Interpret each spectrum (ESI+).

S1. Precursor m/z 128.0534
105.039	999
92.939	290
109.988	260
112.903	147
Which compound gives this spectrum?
Tentative composition C6H10NS+. Some main peaks are unassigned, so the spectrum may be mixed. Elutes at 3.0 min.

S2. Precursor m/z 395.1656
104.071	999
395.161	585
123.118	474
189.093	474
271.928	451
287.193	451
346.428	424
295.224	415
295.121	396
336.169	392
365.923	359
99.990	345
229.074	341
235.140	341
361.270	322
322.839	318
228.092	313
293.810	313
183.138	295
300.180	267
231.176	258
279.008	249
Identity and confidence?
Low-mass fragments fit 123.118 C9H15+, 104.071 C4H10NO2+. Elutes at 4.6 min.

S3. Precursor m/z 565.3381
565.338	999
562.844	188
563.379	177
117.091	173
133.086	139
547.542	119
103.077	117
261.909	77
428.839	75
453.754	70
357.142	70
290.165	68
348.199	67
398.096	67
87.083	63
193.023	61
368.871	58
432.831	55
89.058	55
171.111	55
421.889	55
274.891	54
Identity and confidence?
Low-mass fragments fit 89.058 C4H9O2+. Possible markers: 89.058 (polyethylene glycol unit). Elutes at 4.7 min.

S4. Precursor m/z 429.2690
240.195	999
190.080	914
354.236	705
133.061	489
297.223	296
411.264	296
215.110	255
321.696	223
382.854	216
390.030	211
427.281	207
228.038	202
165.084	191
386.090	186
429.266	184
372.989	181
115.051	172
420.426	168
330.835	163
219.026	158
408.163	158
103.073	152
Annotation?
Neutral losses: C2H5NO2 to 354.236, C5H8O4 to 297.223. Elutes at 4.8 min.

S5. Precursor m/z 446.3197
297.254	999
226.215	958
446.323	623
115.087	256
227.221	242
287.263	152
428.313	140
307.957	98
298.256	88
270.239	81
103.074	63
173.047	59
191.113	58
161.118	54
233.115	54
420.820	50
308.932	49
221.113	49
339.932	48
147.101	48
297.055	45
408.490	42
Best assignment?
Neutral losses: H2O to 428.313. Low-mass fragments fit 115.087 C5H11N2O+. Elutes at 4.8 min.

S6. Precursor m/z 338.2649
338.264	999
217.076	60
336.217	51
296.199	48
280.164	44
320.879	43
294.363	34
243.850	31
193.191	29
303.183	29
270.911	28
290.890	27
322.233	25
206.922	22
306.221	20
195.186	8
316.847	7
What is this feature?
Composition C18H37NNaO3+; not identified further. This ion alone may not settle the call. Elutes at 4.8 min.

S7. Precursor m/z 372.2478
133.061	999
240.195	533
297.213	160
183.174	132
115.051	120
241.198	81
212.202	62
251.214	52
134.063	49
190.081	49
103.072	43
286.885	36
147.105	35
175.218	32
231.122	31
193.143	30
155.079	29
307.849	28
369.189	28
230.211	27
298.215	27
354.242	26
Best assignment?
[M+H]+ of C18H33N3O5; probably CCCCCCCCCCCC(=O)NCC(=O)NCC(=O)NCC(=O)O or a near isomer. Elutes at 4.9 min.
Chance of each structure for C18H33N3O5 [M+H]+: 0.71 CCCCCCCCCCCC(=O)NCC(=O)NCC(=O)NCC(=O)O; 0.29 not listed
Peak assignments: 251.214 C15H27N2O+ loss of C3H7NO4; 240.195 C14H26NO2+ loss of C4H8N2O3; 212.202 C13H26NO+ loss of C5H8N2O4; 190.081 C6H12N3O4+ loss of C12H22O; 183.174 C12H23O+ loss of C6H11N3O4; 133.061 C4H9N2O3+; 115.051 C4H7N2O2+

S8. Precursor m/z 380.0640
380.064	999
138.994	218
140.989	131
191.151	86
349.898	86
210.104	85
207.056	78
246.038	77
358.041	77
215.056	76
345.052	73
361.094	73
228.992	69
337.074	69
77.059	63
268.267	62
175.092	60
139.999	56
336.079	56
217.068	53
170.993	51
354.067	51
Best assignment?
Composition C19H16ClNNaO4+; not identified further. This ion alone may not settle the call. Elutes at 5.2 min.

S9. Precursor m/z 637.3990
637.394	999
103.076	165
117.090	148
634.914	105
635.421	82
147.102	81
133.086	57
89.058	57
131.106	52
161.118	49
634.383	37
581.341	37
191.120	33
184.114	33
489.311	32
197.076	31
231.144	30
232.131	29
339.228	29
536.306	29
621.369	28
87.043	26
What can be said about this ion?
Neutral losses: C4H8 to 581.341. Low-mass fragments fit 89.058 C4H9O2+, 87.043 C4H7O2+. Possible markers: 89.058 (polyethylene glycol unit). Elutes at 5.5 min.

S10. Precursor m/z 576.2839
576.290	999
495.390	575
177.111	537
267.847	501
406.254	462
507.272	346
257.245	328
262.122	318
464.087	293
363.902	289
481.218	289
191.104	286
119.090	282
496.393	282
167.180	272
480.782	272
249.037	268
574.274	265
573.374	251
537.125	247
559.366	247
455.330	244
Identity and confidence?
Low-mass fragments fit 167.180 C12H23+. Elutes at 6.4 min.

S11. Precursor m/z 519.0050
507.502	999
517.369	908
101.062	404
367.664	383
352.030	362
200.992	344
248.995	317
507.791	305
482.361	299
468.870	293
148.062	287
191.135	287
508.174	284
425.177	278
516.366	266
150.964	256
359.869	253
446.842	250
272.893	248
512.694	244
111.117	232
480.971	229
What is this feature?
Low-mass fragments fit 111.117 C8H15+. Elutes at 6.4 min.

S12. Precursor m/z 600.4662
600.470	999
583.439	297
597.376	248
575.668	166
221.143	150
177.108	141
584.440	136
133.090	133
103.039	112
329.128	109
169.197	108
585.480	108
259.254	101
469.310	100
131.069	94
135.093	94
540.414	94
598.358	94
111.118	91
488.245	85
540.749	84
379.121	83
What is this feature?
Tentative composition C30H66NO10+. Elutes at 6.6 min.

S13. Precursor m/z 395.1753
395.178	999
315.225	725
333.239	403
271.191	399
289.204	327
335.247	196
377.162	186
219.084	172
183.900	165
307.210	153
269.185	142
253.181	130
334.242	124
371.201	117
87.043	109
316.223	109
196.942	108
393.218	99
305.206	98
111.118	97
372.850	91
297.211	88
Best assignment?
Neutral losses: H2O to 377.162. Low-mass fragments fit 111.118 C8H15+, 87.043 C4H7O2+. Elutes at 6.7 min.

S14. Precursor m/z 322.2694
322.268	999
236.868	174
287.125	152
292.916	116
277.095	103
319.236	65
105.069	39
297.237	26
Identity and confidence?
Composition C18H37NNaO2+; not identified further. This ion alone may not settle the call. Elutes at 6.8 min.

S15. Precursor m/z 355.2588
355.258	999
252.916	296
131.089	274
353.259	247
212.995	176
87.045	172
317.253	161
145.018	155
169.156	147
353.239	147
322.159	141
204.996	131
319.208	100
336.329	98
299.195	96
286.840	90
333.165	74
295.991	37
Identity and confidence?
Neutral losses: C4H8 to 299.195. Low-mass fragments fit 87.045 C4H7O2+. Elutes at 7.3 min.

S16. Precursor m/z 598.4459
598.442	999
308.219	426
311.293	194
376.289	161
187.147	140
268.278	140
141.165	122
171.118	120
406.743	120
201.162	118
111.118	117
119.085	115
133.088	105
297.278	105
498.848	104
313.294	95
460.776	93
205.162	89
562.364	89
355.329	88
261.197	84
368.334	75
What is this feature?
Low-mass fragments fit 141.165 C10H21+, 111.118 C8H15+. Elutes at 7.7 min.

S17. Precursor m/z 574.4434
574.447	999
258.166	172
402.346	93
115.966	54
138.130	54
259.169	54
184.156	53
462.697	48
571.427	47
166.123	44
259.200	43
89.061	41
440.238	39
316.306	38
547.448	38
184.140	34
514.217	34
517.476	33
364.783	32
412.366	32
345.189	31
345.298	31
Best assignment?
Low-mass fragments fit 89.061 C4H9O2+. Possible markers: 89.061 (polyethylene glycol unit). Elutes at 8.0 min.

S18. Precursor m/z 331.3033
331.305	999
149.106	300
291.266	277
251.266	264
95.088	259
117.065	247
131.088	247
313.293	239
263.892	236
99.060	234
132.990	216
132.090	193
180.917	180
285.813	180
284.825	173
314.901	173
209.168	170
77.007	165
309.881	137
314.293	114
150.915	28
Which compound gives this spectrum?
Neutral losses: H2O to 313.293. Low-mass fragments fit 117.065 C4H9N2O2+. Elutes at 8.3 min.

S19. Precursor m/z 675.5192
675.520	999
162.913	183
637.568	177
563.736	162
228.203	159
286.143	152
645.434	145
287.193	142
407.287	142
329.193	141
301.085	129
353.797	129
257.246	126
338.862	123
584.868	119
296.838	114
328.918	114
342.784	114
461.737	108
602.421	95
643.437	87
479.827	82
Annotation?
Tentative composition C39H72NaO7+. This ion alone may not settle the call. Elutes at 8.3 min.

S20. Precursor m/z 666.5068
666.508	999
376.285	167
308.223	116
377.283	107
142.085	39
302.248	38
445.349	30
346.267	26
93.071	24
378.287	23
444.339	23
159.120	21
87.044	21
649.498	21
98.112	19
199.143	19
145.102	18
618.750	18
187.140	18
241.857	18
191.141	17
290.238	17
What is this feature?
Low-mass fragments fit 93.071 C7H9+, 87.044 C4H7O2+. Elutes at 8.4 min.

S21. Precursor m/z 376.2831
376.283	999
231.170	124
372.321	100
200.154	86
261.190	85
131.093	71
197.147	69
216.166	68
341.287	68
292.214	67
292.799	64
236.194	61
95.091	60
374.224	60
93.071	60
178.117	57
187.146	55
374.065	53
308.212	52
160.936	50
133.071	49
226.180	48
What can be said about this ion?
Tentative composition C23H38NO3+. This scan alone may not settle the call. Elutes at 8.7 min.

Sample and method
Species: Homo sapiens
Acquired on: maXis
Study design: Skin swabs from healthy women were analysed by LC-MS/MS to study chemical changes on facial skin relevant to a beauty product. Samples come from several skin sites (A and B series, sites 01-03) across panelists and plates, with blanks and a reference personal care product.
Preparation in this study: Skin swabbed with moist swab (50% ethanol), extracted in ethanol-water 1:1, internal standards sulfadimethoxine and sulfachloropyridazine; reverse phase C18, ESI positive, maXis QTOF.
Clinical group: healthy
Method: C18 reverse phase, ESI positive, maXis
Material: facial skin swab
Extract: ethanol-water 1:1
Dataset: Shiseido skin samples
